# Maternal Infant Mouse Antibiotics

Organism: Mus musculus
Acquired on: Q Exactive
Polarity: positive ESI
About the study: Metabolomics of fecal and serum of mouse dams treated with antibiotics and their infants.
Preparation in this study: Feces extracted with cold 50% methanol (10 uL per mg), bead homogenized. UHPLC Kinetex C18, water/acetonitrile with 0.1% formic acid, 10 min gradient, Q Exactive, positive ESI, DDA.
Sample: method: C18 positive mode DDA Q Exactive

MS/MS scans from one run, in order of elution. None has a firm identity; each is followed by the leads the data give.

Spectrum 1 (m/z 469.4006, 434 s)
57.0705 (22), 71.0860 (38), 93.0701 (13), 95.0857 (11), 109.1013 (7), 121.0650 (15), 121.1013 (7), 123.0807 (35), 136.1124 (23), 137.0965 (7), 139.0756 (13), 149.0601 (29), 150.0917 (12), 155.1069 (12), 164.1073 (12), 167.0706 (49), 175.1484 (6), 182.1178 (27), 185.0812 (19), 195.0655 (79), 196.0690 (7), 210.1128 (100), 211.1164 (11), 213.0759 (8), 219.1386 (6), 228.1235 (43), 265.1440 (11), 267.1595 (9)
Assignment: Best ion formula, uncertain: C27H53N2O4+. Another ion of the same compound would help confirm this. (p = 0.66).
Peaks: 57.0705 C4H9+ | 71.0860 C5H11+ | 93.0701 C7H9+ | 95.0857 C7H11+ | 109.1013 C8H13+ | 121.0650 C8H9O+ | 121.1013 C9H13+ | 123.0807 C8H11O+ | 136.1124 C9H14N+ | 137.0965 C9H13O+ | 139.0756 C8H11O2+ | 149.0601 C9H9O2+ | 150.0917 C9H12NO+ | 155.1069 C9H15O2+ | 164.1073 C10H14NO+ | 167.0706 C9H11O3+ | 175.1484 C13H19+ | 182.1178 C10H16NO2+ | 185.0812 C9H13O4+ | 195.0655 C10H11O4+ | 210.1128 C11H16NO3+ | 219.1386 C14H19O2+ | 228.1235 C11H18NO4+

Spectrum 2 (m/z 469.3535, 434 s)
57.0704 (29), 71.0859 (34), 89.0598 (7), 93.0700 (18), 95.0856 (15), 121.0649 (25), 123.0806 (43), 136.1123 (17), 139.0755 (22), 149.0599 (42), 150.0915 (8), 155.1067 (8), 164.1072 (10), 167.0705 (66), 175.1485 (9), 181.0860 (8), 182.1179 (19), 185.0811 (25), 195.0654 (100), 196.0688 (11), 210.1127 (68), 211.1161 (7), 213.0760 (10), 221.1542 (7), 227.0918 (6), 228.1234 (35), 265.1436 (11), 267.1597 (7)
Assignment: C27H49O6+; most likely C27H48O6 as [M+H]+. No structure assigned. (p = 0.72).
Peaks: 57.0704 C4H9+ | 71.0859 C5H11+ | 93.0700 C7H9+ | 95.0856 C7H11+ | 121.0649 C8H9O+ | 123.0806 C8H11O+ | 139.0755 C8H11O2+ | 149.0599 C9H9O2+ | 155.1067 C9H15O2+ | 167.0705 C9H11O3+ | 175.1485 C13H19+ | 181.0860 C10H13O3+ | 185.0811 C9H13O4+ | 195.0654 C10H11O4+ | 213.0760 C10H13O5+ | 221.1542 C14H21O2+ | 227.0918 C11H15O5+ | 267.1597 C15H23O4+

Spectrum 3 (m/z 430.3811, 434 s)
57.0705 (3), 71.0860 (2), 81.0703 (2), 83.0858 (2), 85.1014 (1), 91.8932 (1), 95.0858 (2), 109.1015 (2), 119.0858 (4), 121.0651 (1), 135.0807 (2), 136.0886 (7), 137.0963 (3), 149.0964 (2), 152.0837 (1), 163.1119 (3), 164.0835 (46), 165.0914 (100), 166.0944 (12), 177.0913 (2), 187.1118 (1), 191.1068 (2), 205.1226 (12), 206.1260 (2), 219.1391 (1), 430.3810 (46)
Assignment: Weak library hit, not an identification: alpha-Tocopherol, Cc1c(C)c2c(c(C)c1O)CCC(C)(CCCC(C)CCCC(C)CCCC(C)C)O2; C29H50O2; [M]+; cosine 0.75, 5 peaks. Tentative formulas, best first: C25H53NO2P+ 0.09. Low-mass fragments fit 165.0914 C10H13O2+.

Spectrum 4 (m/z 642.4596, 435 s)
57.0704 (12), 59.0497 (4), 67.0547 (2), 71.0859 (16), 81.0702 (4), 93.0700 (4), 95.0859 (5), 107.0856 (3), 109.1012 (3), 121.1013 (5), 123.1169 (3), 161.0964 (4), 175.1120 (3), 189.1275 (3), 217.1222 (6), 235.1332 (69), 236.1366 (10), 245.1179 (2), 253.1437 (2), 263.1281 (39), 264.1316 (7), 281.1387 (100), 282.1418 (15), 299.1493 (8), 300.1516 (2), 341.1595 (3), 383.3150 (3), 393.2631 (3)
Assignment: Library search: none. No confident formula. Low-mass fragments fit 95.0859 C7H11+, 71.0859 C5H11+, 57.0704 C4H9+.

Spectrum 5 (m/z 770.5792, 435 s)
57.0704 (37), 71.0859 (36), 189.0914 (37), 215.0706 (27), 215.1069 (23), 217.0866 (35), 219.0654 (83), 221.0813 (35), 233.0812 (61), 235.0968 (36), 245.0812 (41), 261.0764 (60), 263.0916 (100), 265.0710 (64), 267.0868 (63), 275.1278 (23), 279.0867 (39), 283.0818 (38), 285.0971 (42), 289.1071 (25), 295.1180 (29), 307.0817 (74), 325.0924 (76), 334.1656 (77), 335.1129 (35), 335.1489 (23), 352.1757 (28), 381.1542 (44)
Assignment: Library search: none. No confident formula. Low-mass fragments fit 71.0859 C5H11+, 57.0704 C4H9+.

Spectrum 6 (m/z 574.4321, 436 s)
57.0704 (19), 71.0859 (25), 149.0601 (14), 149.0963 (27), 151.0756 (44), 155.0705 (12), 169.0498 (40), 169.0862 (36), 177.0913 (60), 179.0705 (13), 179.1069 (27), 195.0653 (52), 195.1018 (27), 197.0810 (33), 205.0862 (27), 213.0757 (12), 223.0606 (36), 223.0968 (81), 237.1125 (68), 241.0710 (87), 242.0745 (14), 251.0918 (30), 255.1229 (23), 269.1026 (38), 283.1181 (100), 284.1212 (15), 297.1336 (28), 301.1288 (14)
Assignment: C31H60NO8+; most likely C31H56O8 as [M+NH4]+. No structure assigned. (p = 0.74).
Peaks: 57.0704 C4H9+ | 71.0859 C5H11+ | 149.0601 C9H9O2+ | 149.0963 C10H13O+ | 151.0756 C9H11O2+ | 155.0705 C8H11O3+ | 169.0498 C8H9O4+ | 169.0862 C9H13O3+ | 177.0913 C11H13O2+ | 179.0705 C10H11O3+ | 179.1069 C11H15O2+ | 195.0653 C10H11O4+ | 195.1018 C11H15O3+ | 197.0810 C10H13O4+ | 205.0862 C12H13O3+ | 213.0757 C10H13O5+ | 223.0606 C11H11O5+ | 223.0968 C12H15O4+ | 237.1125 C13H17O4+ | 241.0710 C11H13O6+ | 251.0918 C13H15O5+ | 255.1229 C13H19O5+ | 269.1026 C13H17O6+ | 283.1181 C14H19O6+ | 297.1336 C15H21O6+ | 301.1288 C14H21O7+

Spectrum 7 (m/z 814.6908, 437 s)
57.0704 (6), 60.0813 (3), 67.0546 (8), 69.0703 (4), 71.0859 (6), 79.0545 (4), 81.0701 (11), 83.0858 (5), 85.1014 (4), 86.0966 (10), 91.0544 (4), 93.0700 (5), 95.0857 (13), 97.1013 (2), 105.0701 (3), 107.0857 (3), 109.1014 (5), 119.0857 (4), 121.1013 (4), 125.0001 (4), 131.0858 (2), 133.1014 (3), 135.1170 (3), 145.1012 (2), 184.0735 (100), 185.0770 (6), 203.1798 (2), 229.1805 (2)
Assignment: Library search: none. No confident formula. Low-mass fragments fit 95.0857 C7H11+, 93.0700 C7H9+, 86.0966 C5H12N+, 81.0701 C6H9+, 71.0859 C5H11+, 67.0546 C5H7+, 57.0704 C4H9+.

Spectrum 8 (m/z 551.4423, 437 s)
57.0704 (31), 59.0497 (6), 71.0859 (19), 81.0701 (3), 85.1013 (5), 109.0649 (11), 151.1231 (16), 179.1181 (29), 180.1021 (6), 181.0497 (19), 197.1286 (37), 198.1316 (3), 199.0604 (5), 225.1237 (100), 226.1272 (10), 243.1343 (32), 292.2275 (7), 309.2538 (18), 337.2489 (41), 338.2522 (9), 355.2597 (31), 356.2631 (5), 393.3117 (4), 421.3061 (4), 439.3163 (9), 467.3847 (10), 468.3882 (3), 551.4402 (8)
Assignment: Best ion formula, uncertain: C32H59N2O5+. (p = 0.76).
Peaks: 57.0704 C4H9+ | 59.0497 C3H7O+ | 71.0859 C5H11+ | 85.1013 C6H13+ | 109.0649 C7H9O+ | 151.1231 C9H15N2+ | 179.1181 C10H15N2O+ | 180.1021 C10H14NO2+ | 181.0497 C9H9O4+ | 197.1286 C10H17N2O2+ | 199.0604 C9H11O5+ | 225.1237 C11H17N2O3+ | 243.1343 C11H19N2O4+ | 292.2275 C18H30NO2+ | 309.2538 C18H33N2O2+ | 337.2489 C19H33N2O3+ | 355.2597 C19H35N2O4+ | 439.3163 C24H43N2O5+ | 467.3847 C27H51N2O4+ loss of C5H8O | 551.4402 precursor

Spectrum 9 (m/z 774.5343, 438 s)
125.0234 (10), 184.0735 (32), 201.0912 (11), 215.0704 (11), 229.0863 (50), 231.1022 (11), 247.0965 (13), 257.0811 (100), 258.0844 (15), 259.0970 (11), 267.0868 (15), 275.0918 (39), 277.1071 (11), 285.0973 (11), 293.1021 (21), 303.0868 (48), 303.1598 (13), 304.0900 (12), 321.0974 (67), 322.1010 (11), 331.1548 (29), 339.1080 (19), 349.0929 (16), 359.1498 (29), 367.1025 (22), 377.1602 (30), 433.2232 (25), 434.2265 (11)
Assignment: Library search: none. No confident formula. Low-mass fragments fit 125.0234 C6H5O3+.

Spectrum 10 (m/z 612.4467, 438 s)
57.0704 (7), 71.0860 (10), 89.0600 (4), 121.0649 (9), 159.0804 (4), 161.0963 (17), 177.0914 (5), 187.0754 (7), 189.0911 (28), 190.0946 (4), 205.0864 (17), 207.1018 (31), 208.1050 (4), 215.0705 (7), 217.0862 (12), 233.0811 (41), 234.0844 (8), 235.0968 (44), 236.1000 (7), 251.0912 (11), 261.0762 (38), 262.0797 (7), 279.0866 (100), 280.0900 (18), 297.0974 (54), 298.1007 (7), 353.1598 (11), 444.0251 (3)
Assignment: Best ion formula, uncertain: C34H62NO8+. (p = 0.54).
Peaks: 57.0704 C4H9+ | 71.0860 C5H11+ | 121.0649 C8H9O+ | 161.0963 C11H13O+ | 177.0914 C11H13O2+ | 187.0754 C12H11O2+ | 189.0911 C12H13O2+ | 205.0864 C12H13O3+ | 207.1018 C12H15O3+ | 215.0705 C13H11O3+ | 217.0862 C13H13O3+ | 233.0811 C13H13O4+ | 235.0968 C13H15O4+ | 251.0912 C13H15O5+ | 261.0762 C14H13O5+ | 279.0866 C14H15O6+ | 297.0974 C14H17O7+

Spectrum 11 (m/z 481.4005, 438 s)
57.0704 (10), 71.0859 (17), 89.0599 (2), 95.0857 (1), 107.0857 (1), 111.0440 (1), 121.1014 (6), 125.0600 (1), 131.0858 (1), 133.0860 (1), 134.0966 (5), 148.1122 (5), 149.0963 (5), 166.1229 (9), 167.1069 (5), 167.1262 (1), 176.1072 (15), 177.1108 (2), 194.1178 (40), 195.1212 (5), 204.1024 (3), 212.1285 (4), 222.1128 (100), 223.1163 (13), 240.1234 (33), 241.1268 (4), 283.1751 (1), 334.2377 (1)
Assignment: C28H53N2O4+; most likely C28H49NO4 as [M+NH4]+. No structure assigned. (p = 0.80).
Peaks: 57.0704 C4H9+ | 71.0859 C5H11+ | 121.1014 C9H13+ | 134.0966 C9H12N+ | 148.1122 C10H14N+ | 149.0963 C10H13O+ | 166.1229 C10H16NO+ | 167.1069 C10H15O2+ | 176.1072 C11H14NO+ | 194.1178 C11H16NO2+ | 222.1128 C12H16NO3+ | 240.1234 C12H18NO4+

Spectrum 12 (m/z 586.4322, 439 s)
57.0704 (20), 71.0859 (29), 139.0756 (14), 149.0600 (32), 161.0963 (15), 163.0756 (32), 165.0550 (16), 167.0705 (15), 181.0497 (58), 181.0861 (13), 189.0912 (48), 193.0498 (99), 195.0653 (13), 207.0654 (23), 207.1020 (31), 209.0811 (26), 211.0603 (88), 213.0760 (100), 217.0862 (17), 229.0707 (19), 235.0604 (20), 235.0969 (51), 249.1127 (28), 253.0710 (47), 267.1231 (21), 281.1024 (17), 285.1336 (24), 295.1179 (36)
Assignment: C32H60NO8+; most likely C32H56O8 as [M+NH4]+. No structure assigned. This scan alone may not settle the call. (p = 0.72).
Peaks: 57.0704 C4H9+ | 71.0859 C5H11+ | 139.0756 C8H11O2+ | 149.0600 C9H9O2+ | 161.0963 C11H13O+ | 163.0756 C10H11O2+ | 165.0550 C9H9O3+ | 167.0705 C9H11O3+ | 181.0497 C9H9O4+ | 181.0861 C10H13O3+ | 189.0912 C12H13O2+ | 193.0498 C10H9O4+ | 195.0653 C10H11O4+ | 207.0654 C11H11O4+ | 207.1020 C12H15O3+ | 209.0811 C11H13O4+ | 211.0603 C10H11O5+ | 213.0760 C10H13O5+ | 217.0862 C13H13O3+ | 229.0707 C10H13O6+ | 235.0604 C12H11O5+ | 235.0969 C13H15O4+ | 249.1127 C14H17O4+ | 253.0710 C12H13O6+ | 267.1231 C14H19O5+ | 281.1024 C14H17O6+ | 285.1336 C14H21O6+ | 295.1179 C15H19O6+

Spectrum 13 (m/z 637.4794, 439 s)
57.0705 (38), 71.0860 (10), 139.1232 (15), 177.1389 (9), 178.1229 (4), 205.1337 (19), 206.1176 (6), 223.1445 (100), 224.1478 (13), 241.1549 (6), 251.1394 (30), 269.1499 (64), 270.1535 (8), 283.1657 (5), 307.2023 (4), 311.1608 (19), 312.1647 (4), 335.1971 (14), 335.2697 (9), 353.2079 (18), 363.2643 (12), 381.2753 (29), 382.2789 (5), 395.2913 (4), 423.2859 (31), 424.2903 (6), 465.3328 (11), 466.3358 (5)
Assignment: Best ion formula, uncertain: C36H65N2O7+. (p = 0.50).
Peaks: 57.0705 C4H9+ | 71.0860 C5H11+ | 139.1232 C8H15N2+ | 177.1389 C11H17N2+ | 205.1337 C12H17N2O+ | 206.1176 C12H16NO2+ | 223.1445 C12H19N2O2+ | 241.1549 C12H21N2O3+ | 251.1394 C13H19N2O3+ | 269.1499 C13H21N2O4+ | 283.1657 C14H23N2O4+ | 307.2023 C17H27N2O3+ | 311.1608 C15H23N2O5+ | 335.1971 C18H27N2O4+ | 335.2697 C20H35N2O2+ | 353.2079 C18H29N2O5+ | 363.2643 C21H35N2O3+ | 381.2753 C21H37N2O4+ | 423.2859 C23H39N2O5+ | 465.3328 C26H45N2O5+

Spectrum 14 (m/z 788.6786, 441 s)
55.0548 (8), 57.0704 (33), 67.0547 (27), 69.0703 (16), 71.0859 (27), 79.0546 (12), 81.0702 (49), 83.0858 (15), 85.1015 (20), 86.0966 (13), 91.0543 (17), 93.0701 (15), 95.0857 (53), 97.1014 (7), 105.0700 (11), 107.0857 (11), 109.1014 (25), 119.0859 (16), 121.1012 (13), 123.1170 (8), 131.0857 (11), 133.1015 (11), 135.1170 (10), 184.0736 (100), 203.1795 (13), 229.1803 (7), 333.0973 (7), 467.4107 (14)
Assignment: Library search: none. No confident formula. Low-mass fragments fit 135.1170 C10H15+, 133.1015 C10H13+, 131.0857 C10H11+, 123.1170 C9H15+, 121.1012 C9H13+, 119.0859 C9H11+, 109.1014 C8H13+, 107.0857 C8H11+, 105.0700 C8H9+, 97.1014 C7H13+, 95.0857 C7H11+, 93.0701 C7H9+, 91.0543 C7H7+, 86.0966 C5H12N+, 85.1015 C6H13+, 83.0858 C6H11+, 81.0702 C6H9+, 79.0546 C6H7+, 71.0859 C5H11+, 69.0703 C5H9+, 67.0547 C5H7+, 57.0704 C4H9+, 55.0548 C4H7+.

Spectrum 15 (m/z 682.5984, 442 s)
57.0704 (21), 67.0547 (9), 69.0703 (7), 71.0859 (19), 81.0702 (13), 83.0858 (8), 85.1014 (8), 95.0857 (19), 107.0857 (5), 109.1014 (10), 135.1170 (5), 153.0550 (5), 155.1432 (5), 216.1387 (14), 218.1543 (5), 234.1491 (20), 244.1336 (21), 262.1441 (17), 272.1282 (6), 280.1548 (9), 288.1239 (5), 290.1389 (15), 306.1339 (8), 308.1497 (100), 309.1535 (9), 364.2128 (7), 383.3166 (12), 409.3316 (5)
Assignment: The ion is C41H80NO6+. (p = 0.96).
Peaks: 57.0704 C4H9+ | 67.0547 C5H7+ | 69.0703 C5H9+ | 71.0859 C5H11+ | 81.0702 C6H9+ | 83.0858 C6H11+ | 85.1014 C6H13+ | 95.0857 C7H11+ | 107.0857 C8H11+ | 109.1014 C8H13+ | 135.1170 C10H15+ | 153.0550 C8H9O3+ | 155.1432 C10H19O+ | 216.1387 C14H18NO+ | 218.1543 C14H20NO+ | 234.1491 C14H20NO2+ | 244.1336 C15H18NO2+ | 262.1441 C15H20NO3+ | 280.1548 C15H22NO4+ | 383.3166 C23H43O4+ | 409.3316 C25H45O4+

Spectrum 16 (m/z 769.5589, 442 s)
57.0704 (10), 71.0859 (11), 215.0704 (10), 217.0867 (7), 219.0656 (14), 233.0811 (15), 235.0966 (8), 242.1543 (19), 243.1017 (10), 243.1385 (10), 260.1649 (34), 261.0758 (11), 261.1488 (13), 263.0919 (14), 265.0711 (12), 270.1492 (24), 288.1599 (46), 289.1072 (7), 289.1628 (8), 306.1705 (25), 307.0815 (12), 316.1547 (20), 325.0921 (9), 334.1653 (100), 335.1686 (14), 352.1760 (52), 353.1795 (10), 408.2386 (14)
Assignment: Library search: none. No confident formula. Low-mass fragments fit 71.0859 C5H11+, 57.0704 C4H9+.

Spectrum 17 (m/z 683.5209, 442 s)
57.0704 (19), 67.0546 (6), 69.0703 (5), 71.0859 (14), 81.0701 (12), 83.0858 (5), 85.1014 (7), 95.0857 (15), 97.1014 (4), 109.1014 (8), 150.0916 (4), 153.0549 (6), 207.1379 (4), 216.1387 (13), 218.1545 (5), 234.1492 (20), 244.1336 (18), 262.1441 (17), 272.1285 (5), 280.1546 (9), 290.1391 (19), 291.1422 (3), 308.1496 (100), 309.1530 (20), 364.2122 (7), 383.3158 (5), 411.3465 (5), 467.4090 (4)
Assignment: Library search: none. Tentative formulas, best first: C38H71N2O8+ 0.43. Low-mass fragments fit 153.0549 C8H9O3+, 109.1014 C8H13+, 95.0857 C7H11+, 85.1014 C6H13+, 83.0858 C6H11+, 81.0701 C6H9+, 71.0859 C5H11+, 67.0546 C5H7+, 57.0704 C4H9+.

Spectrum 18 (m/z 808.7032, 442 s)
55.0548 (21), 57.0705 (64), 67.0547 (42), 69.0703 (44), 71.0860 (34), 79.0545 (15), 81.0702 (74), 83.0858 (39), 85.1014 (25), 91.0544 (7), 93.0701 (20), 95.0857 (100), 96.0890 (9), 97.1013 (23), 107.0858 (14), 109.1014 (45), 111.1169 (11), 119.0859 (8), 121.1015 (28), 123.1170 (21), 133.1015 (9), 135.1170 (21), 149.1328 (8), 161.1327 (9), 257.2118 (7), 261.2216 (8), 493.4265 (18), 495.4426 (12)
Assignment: Best ion formula, uncertain: C49H94NO7+.
Peaks: 55.0548 C4H7+ | 57.0705 C4H9+ | 67.0547 C5H7+ | 69.0703 C5H9+ | 71.0860 C5H11+ | 79.0545 C6H7+ | 81.0702 C6H9+ | 83.0858 C6H11+ | 85.1014 C6H13+ | 91.0544 C7H7+ | 93.0701 C7H9+ | 95.0857 C7H11+ | 97.1013 C7H13+ | 107.0858 C8H11+ | 109.1014 C8H13+ | 111.1169 C8H15+ | 119.0859 C9H11+ | 121.1015 C9H13+ | 123.1170 C9H15+ | 133.1015 C10H13+ | 135.1170 C10H15+ | 149.1328 C11H17+ | 161.1327 C12H17+ | 257.2118 C15H29O3+ | 261.2216 C18H29O+ | 493.4265 C31H57O4+ | 495.4426 C31H59O4+

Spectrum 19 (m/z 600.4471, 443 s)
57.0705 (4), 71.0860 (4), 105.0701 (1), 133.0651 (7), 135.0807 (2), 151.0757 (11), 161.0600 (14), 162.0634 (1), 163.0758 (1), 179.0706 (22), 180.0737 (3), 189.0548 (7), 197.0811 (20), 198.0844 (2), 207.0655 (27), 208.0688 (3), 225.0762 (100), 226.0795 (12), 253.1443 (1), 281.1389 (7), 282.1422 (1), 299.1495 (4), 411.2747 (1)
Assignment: C33H62NO8+; most likely C33H58O8 as [M+NH4]+. No structure assigned. Likely class: Carboxylic acids and derivatives. (p = 0.82).
Peaks: 71.0860 C5H11+ | 133.0651 C9H9O+ | 151.0757 C9H11O2+ | 161.0600 C10H9O2+ | 179.0706 C10H11O3+ | 189.0548 C11H9O3+ | 197.0811 C10H13O4+ | 207.0655 C11H11O4+ | 225.0762 C11H13O5+ | 281.1389 C15H21O5+ | 299.1495 C15H23O6+
